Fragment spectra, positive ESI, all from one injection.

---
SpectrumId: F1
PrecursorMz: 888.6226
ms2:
  262.2509: 6  # C18H32N+
  585.5206: 15  # C39H69O3+
  610.5871: 6
  610.6052: 3
  628.6042: 19
  703.5663: 8
  741.4712: 4
  790.6551: 100  # C48H88NO7+ (H2O4S lost)
  804.5461: 4
  808.6667: 19  # C48H90NO8+ (SO3 lost)
  828.5029: 12
  834.5474: 2
  852.5591: 3
  870.6067: 8  # C48H88NO10S+ (H2O lost)
Annotation: A weak lead: SHexCer 42:3;O2, C48H89NO11S, [M+H]+. tR 6.4 min.

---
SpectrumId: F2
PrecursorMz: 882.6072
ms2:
  184.0729: 10  # C5H15NO4P+
  604.5883: 1
  605.5518: 15
  623.5789: 1
  640.6104: 1
  697.5062: 2
  697.5482: 1
  697.5884: 1  # C42H82O5P+
  782.5668: 12  # C44H81NO8P+
  783.5809: 1
  785.6902: 1
  802.6580: 2
  865.5786: 3  # C45H86O13P+ (NH3 lost)
  882.6000: 100  # C45H89NO13P+ precursor
Annotation: Ion formula C45H89NO13P+; adduct and structure open. Likely class: Glycerophospholipids. This scan alone may not settle the call. tR 6.4 min.

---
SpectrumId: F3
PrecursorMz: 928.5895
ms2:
  651.5346: 100  # C43H71O4+
  911.5639: 21  # C49H84O13P+ (NH3 lost)
  928.5876: 38  # C49H87NO13P+ precursor
Annotation: A weak lead: PI 40:6, C49H83O13P, [M+NH4]+. tR 5.8 min.

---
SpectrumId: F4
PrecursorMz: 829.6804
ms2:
  184.0717: 19  # C9H12O4+•
  219.1717: 1
  577.5238: 1
  667.6408: 1  # C46H83O2+
  731.5391: 1
  811.5837: 1
  811.6725: 1
  812.5610: 1
  829.6787: 100  # C47H94N2O7P+ precursor
Annotation: Likely formula C47H93N2O7P ([M+H]+, ion C47H94N2O7P+). Likely class: Sphingolipids. tR 5.8 min.

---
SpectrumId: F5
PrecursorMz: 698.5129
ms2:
  290.2858: 1
  292.3004: 1
  309.2426: 27  # C19H33O3+
  311.2577: 26  # C19H35O3+
  313.2748: 1
  337.2732: 1  # C21H37O3+
  388.2602: 16  # C20H39NO4P+
  390.2755: 16  # C20H41NO4P+
  432.2519: 2  # C21H39NO6P+
  434.2646: 2  # C21H41NO6P+
  557.4910: 20  # C37H65O3+
  680.5028: 2  # C39H71NO6P+ (H2O lost)
  696.2937: 1
  698.5114: 100  # C39H73NO7P+ precursor
Annotation: A weak lead: PE O-34:4, C39H72NO7P, [M+H]+. tR 6.3 min.

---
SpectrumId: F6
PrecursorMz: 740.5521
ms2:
  313.2731: 11  # C19H37O3+
  599.5027: 100
Annotation: Probably PC O-32:1, C40H80NO7P, as [M+Na]+. Another ion of the same compound would help confirm this. tR 6.4 min.

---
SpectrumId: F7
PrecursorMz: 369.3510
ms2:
  109.1024: 7
  133.1017: 7  # C10H13+
  135.1174: 14  # C10H15+
  147.1174: 24  # C11H15+
  149.1335: 10
  161.1334: 26
  175.1484: 13  # C13H19+
  189.1641: 8  # C14H21+
  215.1802: 9
  243.2112: 11  # C18H27+
  257.2273: 8
  259.2430: 8
  287.2734: 7  # C21H35+ (C6H10 lost)
  369.3519: 100  # C27H45+ precursor
Annotation: Tentative composition C27H45+. May be an in-source fragment. tR 6.1 min.

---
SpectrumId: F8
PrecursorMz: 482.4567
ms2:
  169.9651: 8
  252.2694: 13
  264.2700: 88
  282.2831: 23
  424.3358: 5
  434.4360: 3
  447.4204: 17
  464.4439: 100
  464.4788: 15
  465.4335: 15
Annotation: Ion formula C30H60NO3+; adduct and structure open. This scan alone may not settle the call. tR 5.6 min.

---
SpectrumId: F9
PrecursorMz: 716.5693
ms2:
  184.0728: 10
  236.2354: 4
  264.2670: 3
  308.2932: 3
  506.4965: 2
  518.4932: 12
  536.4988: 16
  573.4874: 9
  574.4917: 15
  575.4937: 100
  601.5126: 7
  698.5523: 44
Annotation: Ion formula C40H78NO9+; adduct and structure open. tR 6.0 min.

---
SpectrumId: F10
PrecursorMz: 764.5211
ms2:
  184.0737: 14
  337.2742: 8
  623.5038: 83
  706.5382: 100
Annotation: Ion formula C43H75NO8P+; adduct and structure open. tR 6.1 min.

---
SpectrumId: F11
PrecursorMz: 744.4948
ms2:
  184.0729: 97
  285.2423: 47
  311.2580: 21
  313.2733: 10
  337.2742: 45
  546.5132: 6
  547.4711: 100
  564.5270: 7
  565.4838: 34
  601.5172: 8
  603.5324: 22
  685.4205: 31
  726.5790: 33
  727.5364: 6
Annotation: Losses from the precursor: C3H9N to 685.4205. Ranked ion formulas (unconfirmed): C41H72NNaO7P+, score 0.34. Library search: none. tR 6.2 min.

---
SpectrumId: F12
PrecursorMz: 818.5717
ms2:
  184.0743: 11  # C12H10NO+
  311.2667: 1
  599.5121: 1  # C36H72O4P+
  620.6083: 1
  629.5123: 1  # C40H69O5+
  629.5383: 1
  629.5624: 2
  633.5789: 2  # C41H77O4+
  638.6191: 1  # C44H80NO+
  656.6337: 1
  760.5861: 10
  801.6697: 1
  815.9561: 1
  818.5682: 100  # C47H81NO8P+ precursor
Annotation: Tentative composition C47H81NO8P+. This scan alone may not settle the call. tR 6.1 min.

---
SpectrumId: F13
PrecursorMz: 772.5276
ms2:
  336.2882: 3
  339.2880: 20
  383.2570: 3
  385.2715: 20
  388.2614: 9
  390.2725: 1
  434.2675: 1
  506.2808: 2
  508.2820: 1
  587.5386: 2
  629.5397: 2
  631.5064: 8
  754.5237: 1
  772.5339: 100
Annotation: Losses from the precursor: C2H8NO4P to 631.5064. No confident formula. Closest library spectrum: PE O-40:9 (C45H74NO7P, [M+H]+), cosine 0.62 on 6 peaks; too weak to name it. tR 6.4 min.

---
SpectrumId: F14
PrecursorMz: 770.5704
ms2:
  162.9552: 1
  184.0733: 13  # C5H15NO4P+
  311.2592: 4  # C22H33N+•
  337.2746: 4  # C21H37O3+
  573.4878: 9  # C37H65O4+
  580.5406: 1
  581.5397: 4
  591.5017: 7
  627.5350: 12  # C41H71O4+
  629.5550: 1
  711.4405: 5
  753.5378: 2  # C43H78O8P+ (NH3 lost)
  768.0982: 1
  770.5694: 100  # C43H81NO8P+ precursor
Annotation: Tentative composition C43H81NO8P+. This scan alone may not settle the call. tR 6.3 min.

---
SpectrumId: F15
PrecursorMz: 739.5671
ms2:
  534.5187: 1
  550.5045: 1
  556.5084: 13  # C37H66NO2+
  598.4956: 1  # C35H69NO4P+
  599.4704: 1
  599.5037: 1
  624.5042: 4
  680.4957: 24  # C37H72NNaO6P+ (C3H9N lost)
  722.4943: 1
  739.5684: 100  # C40H81N2NaO6P+ precursor
Annotation: Likely formula C40H81N2O6P ([M+Na]+, ion C40H81N2NaO6P+). tR 6.3 min.

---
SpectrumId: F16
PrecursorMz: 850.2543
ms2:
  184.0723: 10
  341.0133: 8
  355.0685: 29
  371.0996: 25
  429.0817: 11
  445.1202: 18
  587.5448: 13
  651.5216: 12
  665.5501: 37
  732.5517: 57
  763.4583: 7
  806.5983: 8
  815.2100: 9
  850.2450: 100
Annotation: Reads as siloxane background ion. This scan alone may not settle the call. tR 6.2 min.

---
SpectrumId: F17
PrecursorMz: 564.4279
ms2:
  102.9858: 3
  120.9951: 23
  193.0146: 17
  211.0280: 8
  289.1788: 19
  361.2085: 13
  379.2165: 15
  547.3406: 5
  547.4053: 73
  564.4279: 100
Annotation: Ion formula C30H62NO6S+; adduct and structure open. This scan alone may not settle the call. tR 5.9 min.

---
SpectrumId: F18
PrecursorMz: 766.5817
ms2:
  339.2896: 11  # C21H39O3+
  625.5180: 100
Annotation: A weak lead: HexCer 36:1;O3, C42H81NO9, [M+Na]+. Another ion of the same compound would help confirm this. tR 6.5 min.

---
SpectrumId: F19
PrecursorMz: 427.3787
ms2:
  57.0708: 7
  59.0627: 4
  71.0899: 4
  105.0263: 4
  121.1046: 9
  139.1104: 22  # C9H15O+
  157.1217: 5  # C9H17O2+
  185.1162: 82  # C10H17O3+
  269.2096: 4  # C16H29O3+
  297.2463: 4
  315.2476: 16
  344.9815: 10
  410.4038: 15
  427.3785: 100  # C26H51O4+ precursor
Annotation: Likely formula C26H50O4 ([M+H]+, ion C26H51O4+). Likely class: Fatty Acyls. This scan alone may not settle the call. tR 5.6 min.
Possible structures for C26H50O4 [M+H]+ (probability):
0.08 Dioctyl sebacate, CCCCCCCCOC(=O)CCCCCCCCC(=O)OCCCCCCCC
0.06 bis (2ethylhexyl) sebacate, CCCCC(CC)COC(=O)CCCCCCCCC(=O)OCC(CC)CCCC
0.86 something else

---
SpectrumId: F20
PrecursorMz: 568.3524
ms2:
  327.0808: 5
  383.1428: 13
  439.2019: 43  # C26H32O4P+
  495.2636: 39  # C30H40O4P+ (C4H11N lost)
  551.3296: 100  # C34H48O4P+ (NH3 lost)
  568.3571: 15  # C34H51NO4P+ precursor
Annotation: Likely formula C34H47O4P ([M+NH4]+, ion C34H51NO4P+). tR 5.7 min.
Possible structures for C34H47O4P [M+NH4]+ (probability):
0.22 bis(2,4-ditert-butylphenyl) phenyl phosphate, CC(C)(C)c1ccc(OP(=O)(Oc2ccccc2)Oc2ccc(C(C)(C)C)cc2C(C)(C)C)c(C(C)(C)C)c1
0.12 CC(C)(C)c1ccc(OP(=O)(Oc2ccc(C(C)(C)C)cc2)Oc2ccc(C(C)(C)C)cc2C(C)(C)C)cc1 (in silico)
0.66 something else

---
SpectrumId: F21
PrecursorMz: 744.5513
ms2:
  184.0726: 14  # C5H15NO4P+
  339.2881: 2
  601.5186: 62  # C39H69O4+
  603.5325: 5  # C39H71O4+
  727.5266: 7  # C41H76O8P+ (NH3 lost)
  744.5526: 100  # C41H79NO8P+ precursor
Annotation: Tentative composition C41H79NO8P+. Likely class: Glycerophospholipids. tR 6.0 min.

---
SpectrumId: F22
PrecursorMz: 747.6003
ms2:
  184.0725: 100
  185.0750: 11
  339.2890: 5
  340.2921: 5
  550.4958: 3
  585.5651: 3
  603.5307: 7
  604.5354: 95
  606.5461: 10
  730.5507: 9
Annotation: Tentative composition C41H84N2O7P+. Another ion of the same compound would help confirm this. tR 6.4 min.

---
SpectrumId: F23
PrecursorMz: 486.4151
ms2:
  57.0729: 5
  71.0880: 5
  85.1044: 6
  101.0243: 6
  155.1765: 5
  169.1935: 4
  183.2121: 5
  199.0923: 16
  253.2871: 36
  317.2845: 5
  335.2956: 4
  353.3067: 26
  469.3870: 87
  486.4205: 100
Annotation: Losses from the precursor: NH3 to 469.3870. Ranked ion formulas (unconfirmed): C28H56NO5+, score 0.66. If right, neutral C28H52O5, [M+NH4]+. Under C28H56NO5+: fragments: 469.3870 C28H53O5+, 253.2871 C18H37+. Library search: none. tR 5.8 min.

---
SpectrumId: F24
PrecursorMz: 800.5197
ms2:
  219.1744: 3  # C15H23O+
  264.2626: 1
  392.2868: 1
  595.4717: 1
  601.5108: 1
  602.5910: 1
  617.4539: 9
  620.5975: 3
  741.4421: 11  # C41H67NaO8P+ (C3H9N lost)
  742.5350: 1
  782.6478: 6
  783.5147: 1
  784.5206: 4
  800.5178: 100  # C44H76NNaO8P+ precursor
Annotation: Probably PC 36:6, C44H76NO8P, as [M+Na]+. tR 5.6 min.

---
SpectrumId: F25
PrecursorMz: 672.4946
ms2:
  211.2087: 1
  229.2168: 1
  285.2412: 40  # C17H33O3+
  290.2858: 1
  311.2593: 2
  362.2470: 1
  388.2594: 25  # C20H39NO4P+
  408.2490: 3  # C19H39NO6P+
  509.4550: 2  # C32H61O4+
  531.4771: 14  # C35H63O3+
  654.4674: 1
  672.4948: 100  # C37H71NO7P+ precursor
Annotation: A weak lead: PE O-32:3, C37H70NO7P, [M+H]+. tR 6.1 min.

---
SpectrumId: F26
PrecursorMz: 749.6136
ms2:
  184.0726: 35  # C5H15NO4P+
  203.1757: 6  # C10H23N2O2+
  269.2260: 4  # C20H29+
  361.2716: 99  # C23H37O3+
  362.2765: 100
  388.2592: 80  # C20H39NO4P+
  389.2630: 62
  484.2822: 8
  485.2853: 11
  564.5410: 7
  606.5426: 7  # C38H72NO4+
  607.5035: 7  # C34H72O6P+
  608.5098: 90
  731.5208: 9
Annotation: Tentative composition C41H86N2O7P+. tR 6.3 min.

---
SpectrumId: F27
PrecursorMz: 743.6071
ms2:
  184.0727: 20  # C5H15NO4P+
  313.2728: 3
  314.2704: 3
  315.2798: 2
  600.5075: 18  # C35H71NO4P+
  601.5112: 16
  602.5145: 100
  628.5356: 4
  708.5736: 2
Annotation: [M+H]+ of SM 37:2;O2, C42H83N2O6P. This scan alone may not settle the call. tR 6.4 min.

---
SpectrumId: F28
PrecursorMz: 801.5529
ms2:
  203.1428: 5  # C14H19O+
  219.1737: 100  # C15H23O+
  616.3306: 2
  672.4014: 2
  728.4648: 9  # C44H62N3O6+ (C4H11N lost)
  784.5268: 43  # C48H70N3O6+ (NH3 lost)
  798.9958: 3
  801.5526: 70  # C48H73N4O6+ precursor
Annotation: Tentatively Irganox 3114, CC(C)(C)c1cc(Cn2c(=O)n(Cc3cc(C(C)(C)C)c(O)c(C(C)(C)C)c3)c(=O)n(Cc3cc(C(C)(C)C)c(O)c(C(C)(C)C)c3)c2=O)cc(C(C)(C)C)c1O (C48H69N3O6, [M+NH4]+). Likely class: Benzene and substituted derivatives. tR 5.7 min.
Possible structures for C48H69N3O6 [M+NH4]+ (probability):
0.66 Irganox 3114, CC(C)(C)c1cc(Cn2c(=O)n(Cc3cc(C(C)(C)C)c(O)c(C(C)(C)C)c3)c(=O)n(Cc3cc(C(C)(C)C)c(O)c(C(C)(C)C)c3)c2=O)cc(C(C)(C)C)c1O
0.34 something else

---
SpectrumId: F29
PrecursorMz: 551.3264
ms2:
  327.0775: 16  # C18H16O4P+
  383.1386: 25  # C22H24O4P+
  439.2007: 81  # C26H32O4P+
  495.2625: 53  # C30H40O4P+ (C4H8 lost)
  551.3266: 100  # C34H48O4P+ precursor
Annotation: Tentatively bis(2,4-ditert-butylphenyl) phenyl phosphate, CC(C)(C)c1ccc(OP(=O)(Oc2ccccc2)Oc2ccc(C(C)(C)C)cc2C(C)(C)C)c(C(C)(C)C)c1 (C34H47O4P, [M+H]+). Likely class: Organic phosphoric acids and derivatives. tR 5.7 min.
Possible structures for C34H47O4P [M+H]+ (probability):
0.55 bis(2,4-ditert-butylphenyl) phenyl phosphate, CC(C)(C)c1ccc(OP(=O)(Oc2ccccc2)Oc2ccc(C(C)(C)C)cc2C(C)(C)C)c(C(C)(C)C)c1
0.45 something else

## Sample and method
Sample origin: Mus musculus
This injection: material: sciatic nerve; strain: C57BL/6; time: 16 weeks of age; treatment: high-fat diet
Data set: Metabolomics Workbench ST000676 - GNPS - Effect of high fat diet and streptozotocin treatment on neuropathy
